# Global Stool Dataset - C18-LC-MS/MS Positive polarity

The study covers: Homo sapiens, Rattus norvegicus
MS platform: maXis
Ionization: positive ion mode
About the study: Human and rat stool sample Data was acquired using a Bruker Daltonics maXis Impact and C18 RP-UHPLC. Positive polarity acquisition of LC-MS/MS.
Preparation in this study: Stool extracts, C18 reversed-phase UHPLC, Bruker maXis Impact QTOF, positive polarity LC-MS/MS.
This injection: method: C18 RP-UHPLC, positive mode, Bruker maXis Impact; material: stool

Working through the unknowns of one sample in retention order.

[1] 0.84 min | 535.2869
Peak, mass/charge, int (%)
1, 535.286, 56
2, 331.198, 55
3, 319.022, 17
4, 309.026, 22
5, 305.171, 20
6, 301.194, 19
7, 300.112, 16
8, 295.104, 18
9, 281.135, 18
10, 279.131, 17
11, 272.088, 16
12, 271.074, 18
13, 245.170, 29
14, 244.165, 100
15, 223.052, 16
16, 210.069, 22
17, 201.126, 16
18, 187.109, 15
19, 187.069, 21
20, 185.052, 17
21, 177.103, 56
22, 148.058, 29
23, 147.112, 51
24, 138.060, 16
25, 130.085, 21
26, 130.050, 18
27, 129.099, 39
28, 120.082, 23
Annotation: Low-mass fragments fit 147.112 C6H15N2O2+, 130.050 C5H8NO3+.

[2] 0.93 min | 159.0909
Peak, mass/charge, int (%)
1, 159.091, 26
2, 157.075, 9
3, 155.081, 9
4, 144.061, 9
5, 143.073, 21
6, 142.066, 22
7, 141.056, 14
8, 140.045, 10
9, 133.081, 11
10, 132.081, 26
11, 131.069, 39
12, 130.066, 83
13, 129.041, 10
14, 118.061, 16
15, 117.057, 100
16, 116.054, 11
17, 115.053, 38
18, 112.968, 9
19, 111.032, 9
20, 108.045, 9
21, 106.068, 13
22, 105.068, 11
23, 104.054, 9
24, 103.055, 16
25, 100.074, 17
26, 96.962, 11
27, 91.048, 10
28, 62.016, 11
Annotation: Tentative composition C10H11N2+. This scan alone may not settle the call.

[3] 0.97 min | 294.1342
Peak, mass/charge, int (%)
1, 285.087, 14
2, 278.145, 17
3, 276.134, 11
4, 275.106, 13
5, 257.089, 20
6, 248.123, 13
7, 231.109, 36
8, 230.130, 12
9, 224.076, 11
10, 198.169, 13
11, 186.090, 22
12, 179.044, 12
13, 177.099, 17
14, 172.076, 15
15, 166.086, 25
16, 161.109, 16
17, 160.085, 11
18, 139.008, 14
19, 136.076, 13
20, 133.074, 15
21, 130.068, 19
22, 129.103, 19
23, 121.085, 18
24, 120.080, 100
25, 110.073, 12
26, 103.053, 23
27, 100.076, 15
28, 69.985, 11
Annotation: Tentative composition C15H20NO5+.

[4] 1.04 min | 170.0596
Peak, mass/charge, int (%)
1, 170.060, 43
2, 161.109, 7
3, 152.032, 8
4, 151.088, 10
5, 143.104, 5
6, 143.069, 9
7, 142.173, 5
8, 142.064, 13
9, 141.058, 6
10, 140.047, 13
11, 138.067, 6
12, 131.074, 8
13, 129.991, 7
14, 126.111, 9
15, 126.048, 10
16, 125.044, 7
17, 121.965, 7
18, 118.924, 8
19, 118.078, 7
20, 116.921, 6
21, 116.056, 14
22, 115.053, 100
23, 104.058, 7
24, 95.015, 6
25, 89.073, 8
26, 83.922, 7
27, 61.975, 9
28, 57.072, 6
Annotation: Likely formula C11H7NO ([M+H]+, ion C11H8NO+).

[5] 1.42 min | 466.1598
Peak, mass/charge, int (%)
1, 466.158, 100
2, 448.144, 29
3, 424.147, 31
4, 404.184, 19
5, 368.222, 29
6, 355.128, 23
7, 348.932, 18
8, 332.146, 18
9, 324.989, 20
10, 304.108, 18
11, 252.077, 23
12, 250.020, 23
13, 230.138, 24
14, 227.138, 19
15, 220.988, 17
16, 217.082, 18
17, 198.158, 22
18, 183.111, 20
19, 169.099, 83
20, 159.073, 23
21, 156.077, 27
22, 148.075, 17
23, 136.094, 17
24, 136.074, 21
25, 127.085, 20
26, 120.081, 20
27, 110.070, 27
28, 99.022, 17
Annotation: Mass differences fit C2H2O to 424.147, C6H10O5 to 304.108. Low-mass fragments fit 120.081 C8H10N+, 110.070 C5H8N3+.

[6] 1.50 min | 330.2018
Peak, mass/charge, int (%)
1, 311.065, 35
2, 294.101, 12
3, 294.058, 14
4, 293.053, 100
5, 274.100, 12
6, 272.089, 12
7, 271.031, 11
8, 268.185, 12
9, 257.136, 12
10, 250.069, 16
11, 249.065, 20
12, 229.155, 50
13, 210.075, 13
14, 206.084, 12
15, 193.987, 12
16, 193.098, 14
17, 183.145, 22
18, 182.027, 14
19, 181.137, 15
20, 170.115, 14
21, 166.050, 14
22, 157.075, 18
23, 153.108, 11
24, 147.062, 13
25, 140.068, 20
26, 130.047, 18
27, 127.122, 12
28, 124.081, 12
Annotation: Mass differences fit C8H13NO5 to 127.122. Low-mass fragments fit 127.122 C7H15N2+.

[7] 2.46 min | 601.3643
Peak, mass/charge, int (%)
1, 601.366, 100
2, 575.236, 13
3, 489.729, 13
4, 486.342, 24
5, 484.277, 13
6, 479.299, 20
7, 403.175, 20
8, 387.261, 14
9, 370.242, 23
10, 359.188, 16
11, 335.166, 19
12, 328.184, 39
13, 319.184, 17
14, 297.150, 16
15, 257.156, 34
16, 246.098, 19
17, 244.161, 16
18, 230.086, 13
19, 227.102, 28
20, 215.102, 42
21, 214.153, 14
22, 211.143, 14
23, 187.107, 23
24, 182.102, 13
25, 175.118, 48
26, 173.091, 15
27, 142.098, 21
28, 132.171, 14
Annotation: Low-mass fragments fit 173.091 C7H13N2O3+.

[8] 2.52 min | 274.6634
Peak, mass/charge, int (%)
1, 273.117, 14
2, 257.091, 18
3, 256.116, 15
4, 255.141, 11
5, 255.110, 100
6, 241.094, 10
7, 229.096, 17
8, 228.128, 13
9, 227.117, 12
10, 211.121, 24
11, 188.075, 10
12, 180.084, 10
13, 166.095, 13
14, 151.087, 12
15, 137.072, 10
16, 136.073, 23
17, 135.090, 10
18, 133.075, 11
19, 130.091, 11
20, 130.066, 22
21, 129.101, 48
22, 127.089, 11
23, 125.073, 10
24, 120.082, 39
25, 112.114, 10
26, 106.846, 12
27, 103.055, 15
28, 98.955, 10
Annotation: No confident match or formula.

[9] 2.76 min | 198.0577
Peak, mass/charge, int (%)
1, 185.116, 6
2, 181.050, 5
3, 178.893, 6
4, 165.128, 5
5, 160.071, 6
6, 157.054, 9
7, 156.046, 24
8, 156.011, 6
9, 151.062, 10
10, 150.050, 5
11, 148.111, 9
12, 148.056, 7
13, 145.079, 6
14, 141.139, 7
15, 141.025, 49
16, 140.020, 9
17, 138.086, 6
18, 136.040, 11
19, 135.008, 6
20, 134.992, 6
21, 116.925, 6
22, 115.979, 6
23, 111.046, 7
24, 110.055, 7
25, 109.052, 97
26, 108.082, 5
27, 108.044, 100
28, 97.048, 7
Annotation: Tentative composition C9H12NO2S+. Confidence 0.83.
Peak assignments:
- 156.046 C7H10NOS+ loss of C2H2O
- 156.011 C6H6NO2S+ loss of C3H6
- 151.062 C8H9NO2+•
- 141.025 C6H7NOS+•
- 115.979 C3H2NO2S+ loss of C6H10
- 109.052 C6H7NO+•
- 108.044 C6H6NO+ loss of C3H6OS

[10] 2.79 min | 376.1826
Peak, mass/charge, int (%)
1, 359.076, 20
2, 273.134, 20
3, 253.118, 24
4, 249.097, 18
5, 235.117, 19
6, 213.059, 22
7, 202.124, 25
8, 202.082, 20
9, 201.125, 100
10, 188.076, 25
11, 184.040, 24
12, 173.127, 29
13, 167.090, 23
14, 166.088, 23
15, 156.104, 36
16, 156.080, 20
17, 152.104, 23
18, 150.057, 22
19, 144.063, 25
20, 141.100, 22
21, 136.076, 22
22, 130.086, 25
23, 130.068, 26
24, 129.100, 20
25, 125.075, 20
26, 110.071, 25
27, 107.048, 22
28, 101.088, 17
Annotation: Low-mass fragments fit 156.080 C11H10N+, 136.076 C8H10NO+.

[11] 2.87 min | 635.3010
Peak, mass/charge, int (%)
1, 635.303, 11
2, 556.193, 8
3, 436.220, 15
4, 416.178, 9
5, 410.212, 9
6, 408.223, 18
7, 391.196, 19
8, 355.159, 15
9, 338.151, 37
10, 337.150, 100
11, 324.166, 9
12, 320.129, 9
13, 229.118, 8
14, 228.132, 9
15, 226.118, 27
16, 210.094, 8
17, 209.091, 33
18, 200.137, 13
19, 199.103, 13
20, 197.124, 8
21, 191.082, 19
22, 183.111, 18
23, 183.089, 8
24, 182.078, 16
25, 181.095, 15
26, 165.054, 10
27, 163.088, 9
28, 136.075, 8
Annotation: [M+H]+ of C29H42N6O10; a weak lead is CC(C)C(NC(=O)C(CCC(N)=O)NC(=O)C1CCCN1C(=O)C(N)CCC(=O)O)C(=O)NC(Cc1ccc(O)cc1)C(=O)O or something close to it. Confidence 0.59.
Chance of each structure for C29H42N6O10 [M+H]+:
- CC(C)C(NC(=O)C(CCC(N)=O)NC(=O)C1CCCN1C(=O)C(N)CCC(=O)O)C(=O)NC(Cc1ccc(O)cc1)C(=O)O 0.59
- other 0.41
Peak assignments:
- 635.303 C29H43N6O10+ precursor
- 416.178 C16H26N5O8+
- 226.118 C10H16N3O3+
- 209.091 C10H13N2O3+
- 199.103 C4H15N4O5+
- 197.124 C5H17N4O4+
- 191.082 C10H11N2O2+
- 183.111 C7H13N5O+•
- 165.054 C9H9O3+
- 136.075 C8H10NO+

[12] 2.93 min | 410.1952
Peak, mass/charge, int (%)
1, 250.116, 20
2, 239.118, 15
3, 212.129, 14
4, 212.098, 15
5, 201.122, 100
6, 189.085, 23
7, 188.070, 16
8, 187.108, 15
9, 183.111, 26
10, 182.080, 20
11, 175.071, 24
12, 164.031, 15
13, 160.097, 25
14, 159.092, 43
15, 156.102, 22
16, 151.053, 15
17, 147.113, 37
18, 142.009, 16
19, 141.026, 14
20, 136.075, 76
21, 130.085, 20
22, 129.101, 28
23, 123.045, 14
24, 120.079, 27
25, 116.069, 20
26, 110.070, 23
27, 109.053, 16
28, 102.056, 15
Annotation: Low-mass fragments fit 160.097 C7H14NO3+, 156.102 C8H14NO2+, 110.070 C5H8N3+, 102.056 C4H8NO2+.

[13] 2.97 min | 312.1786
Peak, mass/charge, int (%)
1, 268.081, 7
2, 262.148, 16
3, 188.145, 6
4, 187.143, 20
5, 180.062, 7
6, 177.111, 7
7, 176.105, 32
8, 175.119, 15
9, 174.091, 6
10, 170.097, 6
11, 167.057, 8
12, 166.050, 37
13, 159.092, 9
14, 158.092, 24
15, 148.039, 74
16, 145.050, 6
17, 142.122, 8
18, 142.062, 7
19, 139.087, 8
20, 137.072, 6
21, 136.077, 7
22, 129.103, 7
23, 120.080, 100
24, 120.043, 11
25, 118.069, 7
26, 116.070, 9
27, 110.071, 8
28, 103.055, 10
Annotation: Tentative formulas, best first: C16H26NO5+ (score 0.14, explains 76%). Low-mass fragments fit 139.087 C7H11N2O+, 120.080 C8H10N+, 116.070 C5H10NO2+, 103.055 C8H7+.

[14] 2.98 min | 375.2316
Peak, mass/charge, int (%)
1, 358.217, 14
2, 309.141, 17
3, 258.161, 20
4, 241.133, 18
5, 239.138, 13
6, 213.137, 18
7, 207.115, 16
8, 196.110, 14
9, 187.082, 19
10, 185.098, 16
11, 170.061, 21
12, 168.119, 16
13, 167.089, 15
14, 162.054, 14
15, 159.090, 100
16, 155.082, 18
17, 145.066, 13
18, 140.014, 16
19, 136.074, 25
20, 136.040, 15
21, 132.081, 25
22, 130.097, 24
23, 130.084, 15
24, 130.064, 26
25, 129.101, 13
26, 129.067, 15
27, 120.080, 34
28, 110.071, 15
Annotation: Low-mass fragments fit 159.090 C10H11N2+, 132.081 C9H10N+, 130.097 C5H12N3O+, 130.064 C9H8N+, 120.080 C8H10N+.

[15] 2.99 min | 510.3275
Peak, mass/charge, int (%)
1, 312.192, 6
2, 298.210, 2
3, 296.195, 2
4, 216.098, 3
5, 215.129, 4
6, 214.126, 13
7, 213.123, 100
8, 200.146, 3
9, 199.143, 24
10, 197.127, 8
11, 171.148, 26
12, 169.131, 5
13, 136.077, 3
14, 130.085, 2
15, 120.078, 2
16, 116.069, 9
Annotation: Likely CC(C)C(N)C(=O)NC(C(=O)NC(C(=O)N1CCCC1C(=O)N1CCCC1C(=O)O)C(C)C)C(C)C or a close isomer (C25H43N5O6, [M+H]+). Likely class: Polypeptides. Confidence 0.76.
Chance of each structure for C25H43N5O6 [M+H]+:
- CC(C)C(N)C(=O)NC(C(=O)NC(C(=O)N1CCCC1C(=O)N1CCCC1C(=O)O)C(C)C)C(C)C 0.76
- other 0.24
Peak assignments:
- 312.192 C15H26N3O4+
- 213.123 C10H17N2O3+
- 199.143 C10H19N2O2+
- 197.127 C10H17N2O2+
- 171.148 C9H19N2O+

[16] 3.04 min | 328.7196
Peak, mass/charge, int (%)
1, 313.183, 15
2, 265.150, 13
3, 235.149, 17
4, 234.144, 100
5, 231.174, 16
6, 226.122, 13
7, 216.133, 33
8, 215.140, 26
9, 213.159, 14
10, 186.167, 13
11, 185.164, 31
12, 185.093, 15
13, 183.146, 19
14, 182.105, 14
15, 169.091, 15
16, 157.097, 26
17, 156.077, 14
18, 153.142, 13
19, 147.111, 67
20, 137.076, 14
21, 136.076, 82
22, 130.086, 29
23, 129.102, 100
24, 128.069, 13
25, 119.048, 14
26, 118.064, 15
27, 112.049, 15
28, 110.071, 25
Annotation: Low-mass fragments fit 118.064 C8H8N+, 112.049 C4H6N3O+.

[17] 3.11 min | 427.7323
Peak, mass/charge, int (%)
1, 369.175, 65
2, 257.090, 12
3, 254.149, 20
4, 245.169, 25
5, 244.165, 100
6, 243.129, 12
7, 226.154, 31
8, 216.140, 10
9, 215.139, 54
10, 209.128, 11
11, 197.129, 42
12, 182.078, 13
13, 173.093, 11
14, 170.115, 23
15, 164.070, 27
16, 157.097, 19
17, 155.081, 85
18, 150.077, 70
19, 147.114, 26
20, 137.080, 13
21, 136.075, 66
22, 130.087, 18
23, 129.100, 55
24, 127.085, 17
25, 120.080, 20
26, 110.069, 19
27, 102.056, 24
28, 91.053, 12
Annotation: Low-mass fragments fit 130.087 C6H12NO2+, 120.080 C8H10N+.

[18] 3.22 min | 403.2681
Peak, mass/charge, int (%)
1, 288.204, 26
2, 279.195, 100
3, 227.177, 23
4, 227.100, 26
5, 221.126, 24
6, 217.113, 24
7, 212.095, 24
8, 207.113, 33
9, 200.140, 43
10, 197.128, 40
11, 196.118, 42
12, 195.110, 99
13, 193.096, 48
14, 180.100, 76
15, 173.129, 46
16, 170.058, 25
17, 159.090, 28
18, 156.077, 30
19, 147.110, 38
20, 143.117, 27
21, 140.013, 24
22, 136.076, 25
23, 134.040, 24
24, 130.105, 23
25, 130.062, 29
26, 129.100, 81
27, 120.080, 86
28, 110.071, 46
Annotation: Low-mass fragments fit 159.090 C10H11N2+, 136.076 C8H10NO+, 120.080 C8H10N+.

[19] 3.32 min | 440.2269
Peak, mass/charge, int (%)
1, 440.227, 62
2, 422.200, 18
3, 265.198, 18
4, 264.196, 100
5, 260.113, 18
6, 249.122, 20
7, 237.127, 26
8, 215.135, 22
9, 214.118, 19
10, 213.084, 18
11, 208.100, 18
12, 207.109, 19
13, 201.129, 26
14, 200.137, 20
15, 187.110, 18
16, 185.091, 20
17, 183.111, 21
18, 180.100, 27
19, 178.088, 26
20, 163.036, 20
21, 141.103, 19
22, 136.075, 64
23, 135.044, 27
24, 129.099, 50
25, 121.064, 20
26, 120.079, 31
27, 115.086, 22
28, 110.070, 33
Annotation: Mass differences fit C6H8O6 to 264.196. Low-mass fragments fit 115.086 C5H11N2O+.
